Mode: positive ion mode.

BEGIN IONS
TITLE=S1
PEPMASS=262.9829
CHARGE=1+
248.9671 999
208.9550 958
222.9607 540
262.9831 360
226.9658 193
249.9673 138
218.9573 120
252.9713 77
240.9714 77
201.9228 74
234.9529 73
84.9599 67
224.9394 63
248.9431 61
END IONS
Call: Reads as inorganic or metal-containing ion. (p = 0.80). RT 0.8 min.

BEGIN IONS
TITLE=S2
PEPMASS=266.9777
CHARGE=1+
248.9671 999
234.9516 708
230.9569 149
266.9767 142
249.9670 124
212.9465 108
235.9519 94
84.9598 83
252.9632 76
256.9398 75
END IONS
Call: Reads as inorganic or metal-containing ion. (p = 0.80). RT 0.8 min.

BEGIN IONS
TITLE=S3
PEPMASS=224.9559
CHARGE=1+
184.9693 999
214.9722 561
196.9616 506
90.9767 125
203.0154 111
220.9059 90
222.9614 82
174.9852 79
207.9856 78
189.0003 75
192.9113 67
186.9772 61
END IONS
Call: Reads as inorganic or metal-containing ion. (p = 0.80). RT 0.9 min.

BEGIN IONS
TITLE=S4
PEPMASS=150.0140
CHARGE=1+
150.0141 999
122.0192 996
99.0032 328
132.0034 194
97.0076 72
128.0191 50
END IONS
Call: Precursor loses H2O to 132.0034, CO to 122.0192. No formula scored well. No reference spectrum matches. RT 1.2 min.

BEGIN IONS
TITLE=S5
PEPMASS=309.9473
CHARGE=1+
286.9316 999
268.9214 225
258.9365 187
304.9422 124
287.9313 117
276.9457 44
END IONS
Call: Reads as inorganic or metal-containing ion. (p = 0.80). RT 1.3 min.

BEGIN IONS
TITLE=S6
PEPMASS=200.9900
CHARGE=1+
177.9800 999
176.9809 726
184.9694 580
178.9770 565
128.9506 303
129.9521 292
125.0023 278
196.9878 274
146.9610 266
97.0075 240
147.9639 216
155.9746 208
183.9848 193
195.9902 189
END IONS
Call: Reads as inorganic or metal-containing ion. (p = 0.80). RT 1.4 min.

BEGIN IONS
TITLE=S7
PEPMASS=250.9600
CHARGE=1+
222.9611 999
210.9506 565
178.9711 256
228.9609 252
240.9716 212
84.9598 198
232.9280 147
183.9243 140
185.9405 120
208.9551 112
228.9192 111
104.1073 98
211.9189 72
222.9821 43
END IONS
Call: Reads as inorganic or metal-containing ion. (p = 0.80). RT 1.6 min.

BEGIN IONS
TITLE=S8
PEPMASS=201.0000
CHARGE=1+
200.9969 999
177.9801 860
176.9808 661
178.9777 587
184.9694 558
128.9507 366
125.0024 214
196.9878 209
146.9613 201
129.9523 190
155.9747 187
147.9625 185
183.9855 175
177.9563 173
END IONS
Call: Reads as inorganic or metal-containing ion. (p = 0.80). RT 1.7 min.

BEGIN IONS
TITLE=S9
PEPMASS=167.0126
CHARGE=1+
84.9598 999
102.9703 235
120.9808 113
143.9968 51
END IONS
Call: Reads as inorganic or metal-containing ion. (p = 0.80). RT 1.8 min.

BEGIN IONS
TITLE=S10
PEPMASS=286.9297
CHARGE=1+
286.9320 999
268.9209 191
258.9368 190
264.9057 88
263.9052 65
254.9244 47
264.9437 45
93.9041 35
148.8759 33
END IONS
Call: Reads as inorganic or metal-containing ion. (p = 0.80). RT 1.9 min.

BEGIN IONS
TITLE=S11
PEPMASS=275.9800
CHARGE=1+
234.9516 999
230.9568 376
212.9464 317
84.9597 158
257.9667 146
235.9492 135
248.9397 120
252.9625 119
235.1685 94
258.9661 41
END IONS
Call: Reads as inorganic or metal-containing ion. (p = 0.80). RT 1.9 min.

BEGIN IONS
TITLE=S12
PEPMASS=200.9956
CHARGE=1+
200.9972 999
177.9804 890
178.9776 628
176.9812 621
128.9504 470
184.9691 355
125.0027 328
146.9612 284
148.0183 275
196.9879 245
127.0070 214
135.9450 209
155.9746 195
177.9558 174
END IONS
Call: Reads as inorganic or metal-containing ion. (p = 0.80). RT 2.0 min.

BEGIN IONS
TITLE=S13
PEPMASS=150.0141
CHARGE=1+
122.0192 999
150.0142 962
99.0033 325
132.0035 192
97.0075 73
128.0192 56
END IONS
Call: Precursor loses H2O to 132.0035, CO to 122.0192. No formula scored well. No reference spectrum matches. RT 2.0 min.

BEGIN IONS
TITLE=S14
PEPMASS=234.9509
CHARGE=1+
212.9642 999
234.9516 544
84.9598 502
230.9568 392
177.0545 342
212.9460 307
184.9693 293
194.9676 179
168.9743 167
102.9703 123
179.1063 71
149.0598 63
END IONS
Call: Reads as inorganic or metal-containing ion. (p = 0.80). RT 2.3 min.

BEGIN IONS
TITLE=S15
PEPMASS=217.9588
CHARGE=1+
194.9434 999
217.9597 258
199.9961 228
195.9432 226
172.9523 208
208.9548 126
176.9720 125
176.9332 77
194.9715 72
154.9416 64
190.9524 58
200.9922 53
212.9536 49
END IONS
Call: Reads as inorganic or metal-containing ion. (p = 0.80). RT 2.3 min.

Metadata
Acquired on: Q Exactive
Study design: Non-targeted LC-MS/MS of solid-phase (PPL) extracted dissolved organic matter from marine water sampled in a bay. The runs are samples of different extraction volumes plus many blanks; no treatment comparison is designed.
Run type: blank
Method: positive mode
Dataset: Marine DOM Hawaii K-Bay Survey
Keywords: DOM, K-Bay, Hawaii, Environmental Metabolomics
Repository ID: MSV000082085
